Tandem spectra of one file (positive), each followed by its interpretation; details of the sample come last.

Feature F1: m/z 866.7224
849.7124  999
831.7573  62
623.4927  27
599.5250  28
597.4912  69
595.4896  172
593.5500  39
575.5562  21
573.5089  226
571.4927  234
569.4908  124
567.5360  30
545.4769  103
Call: Ion formula probably C55H96NO6+. It comes off at 26.1 min.

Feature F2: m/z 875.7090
858.8208  47
857.8685  76
621.5233  692
597.4943  88
596.5057  73
595.5051  999 [C38H68NaO3+]
593.4843  90
573.5555  58
Call: Ion formula probably C55H96NaO6+. It comes off at 26.8 min.

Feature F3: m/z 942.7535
926.3964  22
925.7853  936
907.7797  75
647.5272  155
645.5173  163
625.5387  57 [C38H73O6+]
623.5275  861
621.5353  999 [C38H71NO5+•]
619.5715  32
599.5397  45 [C40H71O3+]
597.5297  433 [C43H67N+•]
595.5591  37
337.2782  199 [C24H35N+•]
335.2776  32
287.2538  26
285.2281  30
269.2181  38
267.2355  29
Call: Ion formula probably C61H100NO6+. (p = 0.81). It comes off at 26.2 min.

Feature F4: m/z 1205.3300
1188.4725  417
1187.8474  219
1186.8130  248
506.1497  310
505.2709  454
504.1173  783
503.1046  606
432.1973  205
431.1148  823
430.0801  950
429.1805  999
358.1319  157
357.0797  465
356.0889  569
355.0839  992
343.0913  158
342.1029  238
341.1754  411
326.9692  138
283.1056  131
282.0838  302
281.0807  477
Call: Likely siloxane background ion. A better scan would help confirm this. (p = 0.93). It comes off at 25.9 min.

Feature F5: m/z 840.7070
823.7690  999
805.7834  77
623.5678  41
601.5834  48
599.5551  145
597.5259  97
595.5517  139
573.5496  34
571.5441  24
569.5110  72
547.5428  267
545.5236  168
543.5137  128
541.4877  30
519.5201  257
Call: Ion formula probably C53H94NO6+. A better scan would help confirm this. Much of the strong signal is not assigned to this ion. It comes off at 26.0 min.

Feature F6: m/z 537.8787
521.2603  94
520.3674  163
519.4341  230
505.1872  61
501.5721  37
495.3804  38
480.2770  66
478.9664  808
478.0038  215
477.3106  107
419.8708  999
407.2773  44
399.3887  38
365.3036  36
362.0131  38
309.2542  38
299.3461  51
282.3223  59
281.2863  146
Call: Likely inorganic or metal-containing ion. A better scan would help confirm this. (p = 0.74). It comes off at 25.4 min.

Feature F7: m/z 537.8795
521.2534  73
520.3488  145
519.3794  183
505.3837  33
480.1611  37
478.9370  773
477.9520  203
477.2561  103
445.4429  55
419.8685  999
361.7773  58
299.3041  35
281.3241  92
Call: Likely inorganic or metal-containing ion. A better scan would help confirm this. (p = 0.78). It comes off at 26.1 min.

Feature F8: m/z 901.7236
901.7272  999 [C57H98NaO6+ precursor]
623.5027  26
622.4905  91
621.4867  348
620.4718  8
619.4720  26
601.5200  20
600.5087  61
599.5051  235 [C39H67O4+]
597.4874  16
303.2303  18 [C18H32NaO2+]
263.2377  24 [C18H31O+]
135.1171  8
123.1171  10
121.1015  10
109.1013  12
95.0855  18 [C7H11+]
Call: Ion formula probably C57H98NaO6+. It comes off at 26.9 min.

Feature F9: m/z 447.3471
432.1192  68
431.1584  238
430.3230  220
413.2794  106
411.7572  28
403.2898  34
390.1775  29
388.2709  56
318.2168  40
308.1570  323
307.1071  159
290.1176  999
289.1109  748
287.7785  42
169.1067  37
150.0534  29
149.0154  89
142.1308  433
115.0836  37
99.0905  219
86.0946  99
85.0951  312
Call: Ion formula probably C28H47O4+. A better scan would help confirm this. Much of the strong signal is not assigned to this ion. It comes off at 25.7 min.

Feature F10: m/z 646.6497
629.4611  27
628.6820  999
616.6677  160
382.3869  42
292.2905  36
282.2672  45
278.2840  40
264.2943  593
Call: Composition C43H84NO2+; not identified further. A better scan would help confirm this. Much of the strong signal is not assigned to this ion. It comes off at 25.7 min.

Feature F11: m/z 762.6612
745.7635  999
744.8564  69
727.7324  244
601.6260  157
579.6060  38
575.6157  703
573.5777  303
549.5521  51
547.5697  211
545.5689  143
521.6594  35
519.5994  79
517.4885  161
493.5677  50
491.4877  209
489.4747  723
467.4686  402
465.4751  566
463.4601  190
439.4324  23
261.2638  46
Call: Ion formula probably C47H88NO6+. It comes off at 25.6 min.

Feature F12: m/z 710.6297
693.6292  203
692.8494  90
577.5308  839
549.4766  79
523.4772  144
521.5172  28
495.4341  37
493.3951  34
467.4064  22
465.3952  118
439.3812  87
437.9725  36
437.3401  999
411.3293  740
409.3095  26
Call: Composition C43H84NO6+; not identified further. Much of the strong signal is not assigned to this ion. It comes off at 25.5 min.

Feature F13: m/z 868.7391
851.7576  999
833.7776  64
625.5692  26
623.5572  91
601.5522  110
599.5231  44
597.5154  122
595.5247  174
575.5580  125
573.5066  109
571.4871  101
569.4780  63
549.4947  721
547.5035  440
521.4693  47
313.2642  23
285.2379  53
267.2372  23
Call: Ion formula probably C55H98NO6+. It comes off at 26.7 min.

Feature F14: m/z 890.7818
633.4492  173
617.5140  490 [C39H69O5+]
603.5358  282 [C39H71O4+]
591.4989  675 [C37H67O5+]
577.5190  593 [C37H69O4+]
569.4564  227
545.4570  342 [C35H61O4+]
317.2091  440
316.1971  193
315.1936  999
147.1171  233 [C11H15+]
135.1171  321 [C10H15+]
133.1014  222 [C10H13+]
123.1170  214 [C9H15+]
121.1013  374 [C9H13+]
119.0856  235 [C9H11+]
109.1012  360 [C8H13+]
107.0855  197 [C8H11+]
105.0699  188 [C8H9+]
95.0854  471 [C7H11+]
93.0698  216 [C7H9+]
91.0541  212 [C7H7+]
Call: Composition C55H104NO7+; not identified further. Class: Glycerolipids. (p = 0.92). It comes off at 25.9 min.

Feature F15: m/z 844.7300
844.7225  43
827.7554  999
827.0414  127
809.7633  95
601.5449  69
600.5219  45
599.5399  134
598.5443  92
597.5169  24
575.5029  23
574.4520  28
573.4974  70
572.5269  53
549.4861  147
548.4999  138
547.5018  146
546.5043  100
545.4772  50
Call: Composition C53H96NO6+; not identified further. What was isolated is the M+2 isotope of that ion. It comes off at 26.4 min.

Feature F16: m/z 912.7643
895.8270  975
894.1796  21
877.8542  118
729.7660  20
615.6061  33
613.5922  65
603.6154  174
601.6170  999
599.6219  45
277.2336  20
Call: Ion formula probably C57H102NO7+. A better scan would help confirm this. It comes off at 26.4 min.

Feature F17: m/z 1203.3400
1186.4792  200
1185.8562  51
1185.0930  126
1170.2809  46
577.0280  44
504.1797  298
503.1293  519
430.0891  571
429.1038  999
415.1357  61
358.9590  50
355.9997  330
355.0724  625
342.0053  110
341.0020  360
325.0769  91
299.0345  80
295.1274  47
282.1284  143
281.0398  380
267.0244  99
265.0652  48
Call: Likely siloxane background ion. A better scan would help confirm this. (p = 0.93). It comes off at 25.9 min.

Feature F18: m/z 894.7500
877.8146  505
859.8186  36
649.6022  39
623.5837  93
621.5386  147
599.6063  57
597.5458  32
595.5490  47
575.5530  161 [C42H71+]
573.5633  145 [C39H73O2+]
549.5602  999 [C37H73O2+]
547.5530  40
313.3306  32
311.2647  59
293.2481  26
Call: Ion formula probably C57H100NO6+. It comes off at 26.9 min.

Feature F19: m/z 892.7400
875.7505  999
857.7438  101
647.5416  80 [C44H71O3+]
625.5569  131 [C42H73O3+]
623.5247  96 [C38H71O6+]
621.5407  81
619.5322  145 [C39H71O5+]
601.5798  56
599.5255  63 [C36H71O6+]
597.5209  69
595.4820  67
593.6311  95
591.5663  44
575.5674  46
573.5155  206
571.4928  484 [C34H67O6+]
549.5308  74
547.4852  571 [C39H63O+]
545.5287  59 [C37H69O2+]
313.2626  42
311.2713  48
285.2477  66
Call: Ion formula probably C57H98NO6+. Class: Glycerolipids. (p = 0.79). It comes off at 26.6 min.

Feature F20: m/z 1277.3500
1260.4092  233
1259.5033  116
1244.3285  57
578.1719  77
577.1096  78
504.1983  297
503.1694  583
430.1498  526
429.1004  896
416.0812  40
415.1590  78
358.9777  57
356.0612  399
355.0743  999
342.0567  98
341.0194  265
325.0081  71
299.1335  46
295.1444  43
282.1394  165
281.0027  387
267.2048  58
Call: Likely siloxane background ion. A better scan would help confirm this. (p = 0.93). It comes off at 26.2 min.

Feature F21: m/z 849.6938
849.6945  999 [C53H94NaO6+ precursor]
622.4894  14
621.4864  95 [C39H66NaO4+]
600.5082  9
599.5043  65
595.4709  46
573.4878  41
571.4715  11
570.4577  22
569.4549  169
567.4388  15
549.4860  7
548.4758  20
547.4730  156 [C35H63O4+]
545.4564  9
303.2301  12 [C18H32NaO2+]
263.2375  15 [C18H31O+]
211.2057  7 [C14H27O+]
123.1171  8 [C9H15+]
121.1014  7 [C9H13+]
109.1012  11 [C8H13+]
95.0854  14 [C7H11+]
Call: Ion formula probably C53H94NaO6+. It comes off at 26.8 min.

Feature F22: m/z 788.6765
788.6762  104 [C49H90NO6+ precursor]
771.6736  999 [C49H89NO5+•]
753.6973  133
601.5433  135
599.5375  198 [C40H71O3+]
573.5502  146 [C38H71NO2+•]
571.5027  104
547.5024  35
545.4814  72
543.4553  55
519.4589  43
517.4671  116
493.4545  316
491.4258  258
489.4333  162
261.1771  26
184.0672  53
Call: Ion formula probably C49H90NO6+. A better scan would help confirm this. (p = 0.89). It comes off at 25.7 min.

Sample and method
Mass spectrometer: LTQ Velos ETD
Study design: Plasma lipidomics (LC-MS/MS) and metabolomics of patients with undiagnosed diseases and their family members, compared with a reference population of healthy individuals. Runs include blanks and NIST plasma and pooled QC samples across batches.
Method: LC-MS/MS lipidomics, positive mode
Run type: pooled QC
Data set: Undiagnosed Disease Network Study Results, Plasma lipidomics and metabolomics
